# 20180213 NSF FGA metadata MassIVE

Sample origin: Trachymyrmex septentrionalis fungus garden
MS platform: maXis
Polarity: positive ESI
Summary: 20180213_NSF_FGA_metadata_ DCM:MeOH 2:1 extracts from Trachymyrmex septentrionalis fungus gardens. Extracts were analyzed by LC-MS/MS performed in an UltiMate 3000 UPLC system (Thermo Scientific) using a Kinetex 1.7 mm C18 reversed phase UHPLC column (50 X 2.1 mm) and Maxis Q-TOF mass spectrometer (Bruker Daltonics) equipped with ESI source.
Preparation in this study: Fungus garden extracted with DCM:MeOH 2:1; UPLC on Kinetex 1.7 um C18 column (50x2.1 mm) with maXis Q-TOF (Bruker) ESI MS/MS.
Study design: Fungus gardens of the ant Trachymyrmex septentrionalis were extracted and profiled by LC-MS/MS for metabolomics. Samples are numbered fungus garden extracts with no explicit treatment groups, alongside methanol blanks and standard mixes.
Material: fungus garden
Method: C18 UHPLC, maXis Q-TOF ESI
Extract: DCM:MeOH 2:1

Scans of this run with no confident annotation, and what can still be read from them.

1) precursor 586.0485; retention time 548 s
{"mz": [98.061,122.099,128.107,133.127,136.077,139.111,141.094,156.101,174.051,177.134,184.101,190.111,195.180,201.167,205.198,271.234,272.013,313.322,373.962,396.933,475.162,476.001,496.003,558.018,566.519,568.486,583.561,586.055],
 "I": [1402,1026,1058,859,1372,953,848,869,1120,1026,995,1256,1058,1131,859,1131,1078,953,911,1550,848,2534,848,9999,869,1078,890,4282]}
Losses from the precursor: C2H4 to 558.018. By mass alone: 136.077 C8H10NO+, 98.061 C5H8NO+. Formula: undetermined. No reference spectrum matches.

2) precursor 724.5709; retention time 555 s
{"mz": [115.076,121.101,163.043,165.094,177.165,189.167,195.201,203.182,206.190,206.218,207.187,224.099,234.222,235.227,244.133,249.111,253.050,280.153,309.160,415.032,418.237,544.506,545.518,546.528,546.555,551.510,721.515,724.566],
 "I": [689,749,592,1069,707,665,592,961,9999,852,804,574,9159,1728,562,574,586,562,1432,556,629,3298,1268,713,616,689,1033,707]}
Likely the lipid HexCer 36:3;O2 (C42H77NO8, [M+H]+).
Fragment ions: 121.101 C9H13+ | 206.190 C14H24N+ | 234.222 C16H28N+ | 244.133 C15H18NO2+ | 249.111 C14H17O4+ | 280.153 C15H22NO4+ | 309.160 C24H21+ | 544.506 C36H66NO2+ (C6H12O6 lost) | 546.528 C36H68NO2+ (C6H10O6 lost) | 546.555 C37H72NO+ (C5H6O7 lost) | 724.566 C42H78NO8+ precursor

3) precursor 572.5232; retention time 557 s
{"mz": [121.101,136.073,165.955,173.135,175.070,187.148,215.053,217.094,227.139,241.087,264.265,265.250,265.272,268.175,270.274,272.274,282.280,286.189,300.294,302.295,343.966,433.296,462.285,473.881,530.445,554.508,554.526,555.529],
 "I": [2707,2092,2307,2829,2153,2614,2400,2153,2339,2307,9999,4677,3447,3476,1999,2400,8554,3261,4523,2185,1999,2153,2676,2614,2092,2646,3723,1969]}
Ion formula C34H70NO5+; adduct and structure open. Much of the strong signal is not assigned to this ion.

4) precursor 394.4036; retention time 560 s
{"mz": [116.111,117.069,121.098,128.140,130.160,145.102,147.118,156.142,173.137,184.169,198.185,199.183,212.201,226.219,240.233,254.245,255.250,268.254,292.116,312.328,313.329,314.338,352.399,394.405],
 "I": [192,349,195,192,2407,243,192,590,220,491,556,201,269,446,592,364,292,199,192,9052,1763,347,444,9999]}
Ion formula probably C26H52NO+. This scan alone may not settle the call.
Fragment ions: 130.160 C8H20N+ | 184.169 C11H22NO+ | 198.185 C12H24NO+ (C14H28 lost) | 240.233 C15H30NO+ (C11H22 lost) | 254.245 C16H32NO+ (C10H20 lost) | 312.328 C20H42NO+ (C6H10 lost) | 394.405 C26H52NO+ precursor
Possible structures for C26H51NO [M+H]+ (probability): N-octyloctadec-9-enamide, CCCCCCCCC=CCCCCCCCC(=O)NCCCCCCCC, p=0.22 | N-butyldocos-13-enamide, CCCCCCCCC=CCCCCCCCCCCCC(=O)NCCCC, p=0.07 | N,N-dibutyloctadec-9-enamide, CCCCCCCCC=CCCCCCCCC(=O)N(CCCC)CCCC, p=0.05 | other, p=0.66

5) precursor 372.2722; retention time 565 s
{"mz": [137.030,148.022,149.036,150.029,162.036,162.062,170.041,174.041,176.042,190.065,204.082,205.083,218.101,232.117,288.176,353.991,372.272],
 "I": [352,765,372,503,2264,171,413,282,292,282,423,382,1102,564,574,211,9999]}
Likely 2-[(Z)-heptadec-8-enyl]-1,3-benzothiazole, CCCCCCCCC=CCCCCCCCc1nc2ccccc2s1 or a close isomer (C24H37NS, [M+H]+). Likely class: Benzothiazoles. This scan alone may not settle the call.
Fragment ions: 148.022 C8H6NS+ | 162.036 C9H8NS+ | 218.101 C13H16NS+ (C11H22 lost) | 288.176 C18H26NS+ (C6H12 lost) | 372.272 C24H38NS+ precursor
Possible structures for C24H37NS [M+H]+ (probability): 2-[(Z)-heptadec-8-enyl]-1,3-benzothiazole, CCCCCCCCC=CCCCCCCCc1nc2ccccc2s1, p=0.71 | other, p=0.29

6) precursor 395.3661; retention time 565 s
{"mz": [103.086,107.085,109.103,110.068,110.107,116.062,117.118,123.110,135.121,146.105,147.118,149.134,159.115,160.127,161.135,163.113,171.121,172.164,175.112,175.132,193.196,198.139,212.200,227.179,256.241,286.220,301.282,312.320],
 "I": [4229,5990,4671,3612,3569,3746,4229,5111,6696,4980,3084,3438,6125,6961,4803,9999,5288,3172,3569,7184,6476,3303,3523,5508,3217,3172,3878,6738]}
Ion formula probably C29H47+. This spectrum alone may not be enough to confirm it. Much of the strong signal is not assigned to this ion.

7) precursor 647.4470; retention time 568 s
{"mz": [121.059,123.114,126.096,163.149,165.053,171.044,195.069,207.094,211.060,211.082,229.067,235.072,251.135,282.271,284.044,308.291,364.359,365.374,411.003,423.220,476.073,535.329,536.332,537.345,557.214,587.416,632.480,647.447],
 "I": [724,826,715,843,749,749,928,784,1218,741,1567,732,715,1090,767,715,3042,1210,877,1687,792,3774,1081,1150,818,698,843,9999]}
Ion formula probably C36H64NaO8+. This scan alone may not settle the call.

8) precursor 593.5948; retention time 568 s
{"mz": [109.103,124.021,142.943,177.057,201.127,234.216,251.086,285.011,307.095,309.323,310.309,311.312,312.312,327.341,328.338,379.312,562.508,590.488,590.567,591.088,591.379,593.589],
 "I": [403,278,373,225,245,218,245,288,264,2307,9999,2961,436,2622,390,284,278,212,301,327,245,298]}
C38H77N2O2+; most likely C38H76N2O2 as [M+H]+. No structure assigned. This scan alone may not settle the call.
Fragment ions: 309.323 C20H41N2+ | 310.309 C20H40NO+
Possible structures for C38H76N2O2 [M+H]+ (probability): CCCCCCCCCCCCCCCCCC(=O)NCCNC(=O)CCCCCCCCCCCCCCCCC, p=0.27 | CC(C)CCCCCCCCCCCCCCC(=O)NCCNC(=O)CCCCCCCCCCCCCCC(C)C, p=0.05 | other, p=0.68

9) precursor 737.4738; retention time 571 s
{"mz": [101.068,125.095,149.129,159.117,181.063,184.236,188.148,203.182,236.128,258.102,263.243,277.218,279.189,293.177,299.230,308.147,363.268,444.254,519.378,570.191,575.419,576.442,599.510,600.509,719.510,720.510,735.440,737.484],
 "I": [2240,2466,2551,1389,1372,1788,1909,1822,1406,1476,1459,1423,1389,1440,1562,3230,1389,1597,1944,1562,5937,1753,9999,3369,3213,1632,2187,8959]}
Losses from the precursor: C6H10O5 to 575.419. By mass alone: 159.117 C12H15+. Formula: undetermined. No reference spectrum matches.

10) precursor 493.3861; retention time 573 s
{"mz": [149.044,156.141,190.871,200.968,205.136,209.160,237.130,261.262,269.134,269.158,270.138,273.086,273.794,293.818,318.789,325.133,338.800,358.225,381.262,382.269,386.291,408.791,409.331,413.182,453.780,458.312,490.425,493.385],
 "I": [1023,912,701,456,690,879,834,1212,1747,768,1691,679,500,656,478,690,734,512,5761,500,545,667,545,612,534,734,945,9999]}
Ion formula probably C28H54NaO5+. This scan alone may not settle the call.

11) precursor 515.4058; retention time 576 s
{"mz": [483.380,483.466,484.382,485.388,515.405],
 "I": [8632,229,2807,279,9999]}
Losses from the precursor: CH4O to 483.380. Formula candidates: C28H55N2O6+ (score 0.10, explains 79%). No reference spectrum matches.

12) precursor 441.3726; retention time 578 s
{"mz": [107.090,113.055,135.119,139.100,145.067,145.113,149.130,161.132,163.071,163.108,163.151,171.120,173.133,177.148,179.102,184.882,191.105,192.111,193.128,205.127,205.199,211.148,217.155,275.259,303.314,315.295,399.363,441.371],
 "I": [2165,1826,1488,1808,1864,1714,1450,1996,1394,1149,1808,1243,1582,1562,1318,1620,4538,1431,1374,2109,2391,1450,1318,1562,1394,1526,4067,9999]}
Ion formula probably C30H49O2+. Much of the strong signal is not assigned to this ion.

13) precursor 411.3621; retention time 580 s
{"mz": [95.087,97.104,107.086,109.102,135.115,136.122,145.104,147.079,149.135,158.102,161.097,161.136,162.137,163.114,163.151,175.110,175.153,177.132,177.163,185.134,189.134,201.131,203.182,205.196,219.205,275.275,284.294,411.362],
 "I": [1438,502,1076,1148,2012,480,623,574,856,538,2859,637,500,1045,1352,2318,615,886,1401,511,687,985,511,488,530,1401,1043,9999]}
Ion formula probably C29H47O+.

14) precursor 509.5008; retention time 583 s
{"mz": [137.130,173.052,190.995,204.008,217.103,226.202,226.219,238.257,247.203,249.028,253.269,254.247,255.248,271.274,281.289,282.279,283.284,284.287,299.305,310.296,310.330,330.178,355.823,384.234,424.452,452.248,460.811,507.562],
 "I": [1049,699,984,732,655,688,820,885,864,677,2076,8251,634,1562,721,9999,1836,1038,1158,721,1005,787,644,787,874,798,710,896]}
C32H65N2O2+; most likely C32H64N2O2 as [M+H]+. No structure assigned. Likely class: Fatty Acyls. This scan alone may not settle the call.
Fragment ions: 254.247 C16H32NO+ | 271.274 C16H35N2O+ | 282.279 C18H36NO+ | 299.305 C18H39N2O+ | 424.452 C28H58NO+ (C4H7NO lost)
Possible structures for C32H64N2O2 [M+H]+ (probability): N-[2-(tetradecanoylamino)ethyl]hexadecanamide, CCCCCCCCCCCCCCCC(=O)NCCNC(=O)CCCCCCCCCCCCC, p=0.45 | other, p=0.55

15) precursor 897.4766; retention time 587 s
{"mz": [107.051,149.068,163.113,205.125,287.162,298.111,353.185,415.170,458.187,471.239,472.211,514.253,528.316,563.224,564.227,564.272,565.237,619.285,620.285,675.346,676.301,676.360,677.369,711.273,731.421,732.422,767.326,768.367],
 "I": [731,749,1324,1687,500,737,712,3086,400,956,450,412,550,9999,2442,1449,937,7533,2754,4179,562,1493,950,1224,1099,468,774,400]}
Ion formula probably C53H69O12+.
Fragment ions: 287.162 C18H23O3+ | 415.170 C30H23O2+ | 563.224 C32H35O9+ | 619.285 C36H43O9+ | 675.346 C40H51O9+ | 677.369 C40H53O9+ | 711.273 C41H43O11+ (C12H26O lost)
Possible structures for C53H68O12 [M+H]+ (probability): CC(C)(C)c1cc(CCC(=O)OCC(COC(=O)CCc2ccc(O)cc2)(COC(=O)CCc2ccc(O)cc2)COC(=O)CCc2cc(C(C)(C)C)c(O)c(C(C)(C)C)c2)ccc1O (in silico), p=0.14 | other, p=0.86

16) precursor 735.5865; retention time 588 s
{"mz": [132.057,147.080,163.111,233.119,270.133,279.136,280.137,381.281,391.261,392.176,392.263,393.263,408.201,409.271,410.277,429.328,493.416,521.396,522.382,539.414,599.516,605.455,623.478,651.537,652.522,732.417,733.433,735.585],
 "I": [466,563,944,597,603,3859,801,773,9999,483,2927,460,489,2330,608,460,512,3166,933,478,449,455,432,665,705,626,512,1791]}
Ion formula probably C43H79N2O7+.
Fragment ions: 147.080 C10H11O+ | 163.111 C11H15O+ | 233.119 C14H17O3+ | 270.133 C13H20NO5+ | 279.136 C19H19O2+ | 393.263 C23H37O5+ | 409.271 C22H37N2O5+ | 429.328 C23H45N2O5+ | 493.416 C26H57N2O6+ | 521.396 C30H53N2O5+ | 522.382 C30H52NO6+ | 599.516 C38H67N2O3+ (C5H12O4 lost) | 605.455 C35H61N2O6+ (C8H18O lost) | 735.585 C43H79N2O7+ precursor
Possible structures for C43H78N2O7 [M+H]+ (probability): CCCCC=CCC=CC(CCCCCCC(=O)NCC(=O)NC(CO)C(=O)O)OC(=O)CCCCCCCCCCCCCCCCCCCC, p=0.10 | other, p=0.90

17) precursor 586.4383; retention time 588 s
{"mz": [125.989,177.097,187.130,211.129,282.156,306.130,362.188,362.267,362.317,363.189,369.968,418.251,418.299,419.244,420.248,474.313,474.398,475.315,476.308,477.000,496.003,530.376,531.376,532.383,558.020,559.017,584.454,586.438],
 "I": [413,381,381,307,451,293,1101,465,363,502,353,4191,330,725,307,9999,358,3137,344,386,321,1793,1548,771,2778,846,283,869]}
C36H61NO3P+; most likely C36H60NO3P as [M+H]+. No structure assigned. Likely class: Benzene and substituted derivatives. This scan alone may not settle the call.
Fragment ions: 362.188 C20H29NO3P+ | 418.251 C24H37NO3P+ (C12H24 lost) | 474.313 C28H45NO3P+ (C8H16 lost) | 530.376 C32H53NO3P+ (C4H8 lost) | 586.438 C36H61NO3P+ precursor
Possible structures for C36H60NO3P [M+H]+ (probability): CCCCN(CCCC)P(=O)(Oc1ccc(C(C)(C)C)cc1C(C)(C)C)Oc1ccc(C(C)(C)C)cc1C(C)(C)C (in silico), p=0.09 | CC(C)(C)c1cc(C(C)(C)C)c(OP(N)(=O)Oc2c(C(C)(C)C)cc(C(C)(C)C)cc2C(C)(C)C)c(C(C)(C)C)c1 (in silico), p=0.03 | other, p=0.88

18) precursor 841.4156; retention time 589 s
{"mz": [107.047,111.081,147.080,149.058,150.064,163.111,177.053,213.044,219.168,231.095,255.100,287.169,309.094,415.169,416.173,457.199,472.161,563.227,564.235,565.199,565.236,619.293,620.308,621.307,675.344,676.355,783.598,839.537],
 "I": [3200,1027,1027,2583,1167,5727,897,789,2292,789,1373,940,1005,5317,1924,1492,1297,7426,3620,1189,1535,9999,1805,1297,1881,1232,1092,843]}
Ion formula probably C49H61O12+.
Fragment ions: 111.081 C7H11O+ | 147.080 C10H11O+ | 163.111 C11H15O+ | 177.053 C10H9O3+ | 255.100 C16H15O3+ | 309.094 C15H17O7+ | 415.169 C30H23O2+ | 457.199 C29H29O5+ | 563.227 C32H35O9+ | 619.293 C36H43O9+ | 621.307 C36H45O9+ | 675.344 C47H47O4+ (C2H14O8 lost)
Possible structures for C49H60O12 [M+H]+ (probability): CC(C)(C)c1cc(CCC(=O)OCC(COC(=O)CCc2ccc(O)cc2)(COC(=O)CCc2ccc(O)cc2)COC(=O)CCc2ccc(O)cc2)cc(C(C)(C)C)c1O, p=0.14 | other, p=0.86

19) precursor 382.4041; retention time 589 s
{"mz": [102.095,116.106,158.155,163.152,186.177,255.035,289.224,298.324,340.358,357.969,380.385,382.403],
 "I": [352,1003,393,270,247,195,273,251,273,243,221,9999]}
Ion formula probably C25H52NO+.
